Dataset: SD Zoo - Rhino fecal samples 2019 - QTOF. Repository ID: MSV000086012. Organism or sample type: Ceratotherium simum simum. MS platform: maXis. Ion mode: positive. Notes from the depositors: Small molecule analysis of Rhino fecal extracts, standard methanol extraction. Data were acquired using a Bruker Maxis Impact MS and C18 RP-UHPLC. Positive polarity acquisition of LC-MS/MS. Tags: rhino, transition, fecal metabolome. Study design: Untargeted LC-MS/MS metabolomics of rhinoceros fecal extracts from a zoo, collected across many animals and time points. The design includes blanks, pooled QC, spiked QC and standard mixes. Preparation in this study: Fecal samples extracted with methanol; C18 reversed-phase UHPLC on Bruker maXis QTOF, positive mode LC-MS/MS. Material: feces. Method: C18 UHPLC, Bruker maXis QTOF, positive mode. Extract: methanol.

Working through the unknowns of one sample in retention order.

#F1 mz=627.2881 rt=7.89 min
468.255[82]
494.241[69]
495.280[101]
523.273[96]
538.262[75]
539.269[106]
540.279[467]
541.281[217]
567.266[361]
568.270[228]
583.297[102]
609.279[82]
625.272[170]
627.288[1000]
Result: Tentative formulas, best first: C33H43N2O10+ 0.35. Losses from the precursor: H2O to 609.279, CO2 to 583.297, C2H4O2 to 567.266.

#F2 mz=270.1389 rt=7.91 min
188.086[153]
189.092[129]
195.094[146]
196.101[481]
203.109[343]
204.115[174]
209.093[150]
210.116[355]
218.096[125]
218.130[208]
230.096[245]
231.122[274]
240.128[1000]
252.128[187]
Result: Losses from the precursor: H2O to 252.128, CH2O to 240.128, C2H4O2 to 210.116.

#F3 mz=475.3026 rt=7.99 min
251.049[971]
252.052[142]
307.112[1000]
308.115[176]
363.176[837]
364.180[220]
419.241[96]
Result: Tentative formulas, best first: C26H44NaO6+ 0.14.

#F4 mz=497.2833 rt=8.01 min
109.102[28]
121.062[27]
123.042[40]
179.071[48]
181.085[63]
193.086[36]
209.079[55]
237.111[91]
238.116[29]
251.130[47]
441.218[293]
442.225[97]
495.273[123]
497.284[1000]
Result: Losses from the precursor: C4H8 to 441.218. By mass alone: 109.102 C8H13+.

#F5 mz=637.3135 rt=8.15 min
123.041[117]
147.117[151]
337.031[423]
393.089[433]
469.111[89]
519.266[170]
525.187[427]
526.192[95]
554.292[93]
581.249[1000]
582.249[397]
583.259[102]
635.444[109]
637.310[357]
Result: Losses from the precursor: C4H8 to 581.249.

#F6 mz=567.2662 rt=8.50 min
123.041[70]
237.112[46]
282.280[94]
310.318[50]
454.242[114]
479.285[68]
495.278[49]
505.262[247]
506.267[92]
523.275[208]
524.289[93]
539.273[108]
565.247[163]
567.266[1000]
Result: Losses from the precursor: CO to 539.273, CO2 to 523.275.

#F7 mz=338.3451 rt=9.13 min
69.070[429] C5H9+
83.086[1000] C6H11+
93.070[489] C7H9+
95.086[707] C7H11+
97.065[549] C6H9O+
97.101[949] C7H13+
100.076[599] C5H10NO+
107.086[651] C8H11+
111.081[507] C7H11O+
114.091[572] C6H12NO+
121.101[746] C9H13+
135.117[983] C10H15+
149.134[732]
338.344[602]
Result: Tentatively the lipid FA 22:1 amide (C22H43NO, [M+H]+). Estimated probability 0.50.

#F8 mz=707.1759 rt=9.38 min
123.042[39]
137.097[24] C9H13O+
181.083[28]
195.102[26] C11H15O3+
197.080[32] C10H13O4+
293.140[25] C16H21O5+
295.160[34]
299.071[25]
300.063[24]
307.159[26]
355.071[27]
357.069[40]
431.091[26]
707.173[1000] precursor
Result: Ion formula probably C30H36NaO18+. Estimated probability 0.53.
